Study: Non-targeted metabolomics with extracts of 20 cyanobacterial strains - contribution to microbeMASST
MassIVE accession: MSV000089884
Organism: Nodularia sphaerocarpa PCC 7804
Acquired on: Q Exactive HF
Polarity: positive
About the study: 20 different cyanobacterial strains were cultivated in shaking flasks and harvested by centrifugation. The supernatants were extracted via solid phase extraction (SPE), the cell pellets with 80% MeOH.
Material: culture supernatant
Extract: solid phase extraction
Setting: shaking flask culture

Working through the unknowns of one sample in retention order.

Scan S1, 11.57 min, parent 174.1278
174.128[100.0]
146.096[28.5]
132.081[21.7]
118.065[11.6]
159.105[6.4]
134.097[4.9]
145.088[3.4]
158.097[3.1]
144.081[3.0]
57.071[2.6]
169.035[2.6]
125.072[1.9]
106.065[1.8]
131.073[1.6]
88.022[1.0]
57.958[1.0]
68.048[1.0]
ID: Likely 2,2,4-Trimethyl-1,2-dihydroquinoline, CC1=CC(C)(C)Nc2ccccc21 (C12H15N, [M+H]+). Confidence 0.83.
Chance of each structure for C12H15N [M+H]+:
2,2,4-Trimethyl-1,2-dihydroquinoline, CC1=CC(C)(C)Nc2ccccc21, p=83%
not listed, p=17%
Peaks:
m/z 57.071 C4H9+ (loss of C8H7N)
m/z 106.065 C7H8N+ (loss of C5H8)
m/z 118.065 C8H8N+ (loss of C4H8)
m/z 132.081 C9H10N+ (loss of C3H6)
m/z 134.097 C9H12N+ (loss of C3H4)
m/z 144.081 C10H10N+ (loss of C2H6)
m/z 145.088 C10H11N+•
m/z 146.096 C10H12N+ (loss of C2H4)
m/z 158.097 C11H12N+ (loss of CH4)
m/z 159.105 C11H13N+•
m/z 174.128 C12H16N+ (precursor)

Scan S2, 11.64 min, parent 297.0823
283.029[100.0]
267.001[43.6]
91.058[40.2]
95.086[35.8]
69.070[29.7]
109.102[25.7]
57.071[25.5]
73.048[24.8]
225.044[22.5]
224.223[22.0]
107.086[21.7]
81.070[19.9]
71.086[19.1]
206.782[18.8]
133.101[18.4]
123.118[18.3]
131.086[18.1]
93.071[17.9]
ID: Fragments with one fitting formula: 95.086 C7H11+, 81.070 C6H9+, 71.086 C5H11+, 69.070 C5H9+. No confident formula. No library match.

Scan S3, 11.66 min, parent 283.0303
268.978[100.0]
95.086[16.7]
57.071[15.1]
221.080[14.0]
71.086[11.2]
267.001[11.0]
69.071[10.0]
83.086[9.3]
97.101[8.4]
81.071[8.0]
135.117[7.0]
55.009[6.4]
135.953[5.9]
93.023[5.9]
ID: Likely inorganic or metal-containing ion. This scan alone may not settle the call. Confidence 0.78.

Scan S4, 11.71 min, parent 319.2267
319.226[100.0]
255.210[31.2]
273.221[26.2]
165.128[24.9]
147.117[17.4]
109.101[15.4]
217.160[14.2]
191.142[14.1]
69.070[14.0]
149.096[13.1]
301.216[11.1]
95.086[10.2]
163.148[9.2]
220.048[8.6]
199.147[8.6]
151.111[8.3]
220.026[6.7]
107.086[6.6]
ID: C20H31O3+; most likely C20H30O3 as [M+H]+. No structure assigned. Class: Prenol lipids. Confidence 0.91.
Peaks:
m/z 69.070 C5H9+
m/z 95.086 C7H11+
m/z 107.086 C8H11+
m/z 109.101 C8H13+
m/z 147.117 C11H15+ (loss of C9H16O3)
m/z 149.096 C10H13O+ (loss of C10H18O2)
m/z 151.111 C10H15O+ (loss of C10H16O2)
m/z 163.148 C12H19+ (loss of C8H12O3)
m/z 165.128 C11H17O+ (loss of C9H14O2)
m/z 217.160 C15H21O+ (loss of C5H10O2)
m/z 301.216 C20H29O2+ (loss of H2O)
m/z 319.226 C20H31O3+ (precursor)

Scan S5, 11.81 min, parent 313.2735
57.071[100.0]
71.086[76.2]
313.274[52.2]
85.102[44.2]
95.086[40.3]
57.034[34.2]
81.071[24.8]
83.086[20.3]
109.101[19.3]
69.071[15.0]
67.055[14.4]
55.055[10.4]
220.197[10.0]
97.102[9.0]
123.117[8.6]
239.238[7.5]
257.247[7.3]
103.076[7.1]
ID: Likely the lipid MG 16:0 (C19H38O4, [M+H-H2O]+). Confidence 0.84.
Peaks:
m/z 55.055 C4H7+
m/z 57.034 C3H5O+
m/z 57.071 C4H9+
m/z 67.055 C5H7+
m/z 69.071 C5H9+
m/z 71.086 C5H11+
m/z 81.071 C6H9+
m/z 83.086 C6H11+
m/z 85.102 C6H13+
m/z 95.086 C7H11+
m/z 97.102 C7H13+
m/z 103.076 C5H11O2+
m/z 109.101 C8H13+
m/z 123.117 C9H15+ (loss of C10H22O3)
m/z 239.238 C16H31O+ (loss of C3H6O2)
m/z 257.247 C16H33O2+ (loss of C3H4O)
m/z 313.274 C19H37O3+ (precursor)

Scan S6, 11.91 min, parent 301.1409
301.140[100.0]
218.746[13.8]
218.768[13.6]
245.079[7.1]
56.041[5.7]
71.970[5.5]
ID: Ion formula probably C16H22NaO4+.

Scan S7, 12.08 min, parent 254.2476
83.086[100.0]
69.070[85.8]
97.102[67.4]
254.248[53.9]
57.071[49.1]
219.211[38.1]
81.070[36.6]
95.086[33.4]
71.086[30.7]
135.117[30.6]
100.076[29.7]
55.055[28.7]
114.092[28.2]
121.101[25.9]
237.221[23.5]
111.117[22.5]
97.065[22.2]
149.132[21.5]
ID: C16H32NO+; most likely C16H31NO as [M+H]+. No structure assigned. Confidence 0.75.
Peaks:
m/z 55.055 C4H7+ (loss of C12H25NO)
m/z 57.071 C4H9+ (loss of C12H23NO)
m/z 69.070 C5H9+ (loss of C11H23NO)
m/z 71.086 C5H11+ (loss of C11H21NO)
m/z 81.070 C6H9+ (loss of C10H23NO)
m/z 83.086 C6H11+ (loss of C10H21NO)
m/z 95.086 C7H11+ (loss of C9H21NO)
m/z 97.065 C6H9O+ (loss of C10H23N)
m/z 97.102 C7H13+ (loss of C9H19NO)
m/z 100.076 C5H10NO+ (loss of C11H22)
m/z 111.117 C8H15+ (loss of C8H17NO)
m/z 114.092 C6H12NO+ (loss of C10H20)
m/z 121.101 C9H13+ (loss of C7H19NO)
m/z 135.117 C10H15+ (loss of C6H17NO)
m/z 219.211 C16H27+ (loss of H2O + NH3)
m/z 237.221 C16H29O+ (loss of NH3)
m/z 254.248 C16H32NO+ (precursor)

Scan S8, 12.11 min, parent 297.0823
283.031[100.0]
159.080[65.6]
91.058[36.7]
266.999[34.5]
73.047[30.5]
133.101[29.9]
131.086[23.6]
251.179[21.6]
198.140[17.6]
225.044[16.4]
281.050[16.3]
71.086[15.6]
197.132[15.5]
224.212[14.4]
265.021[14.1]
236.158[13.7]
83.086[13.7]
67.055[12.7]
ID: Fragments with one fitting formula: 83.086 C6H11+, 71.086 C5H11+, 67.055 C5H7+. No confident formula. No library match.
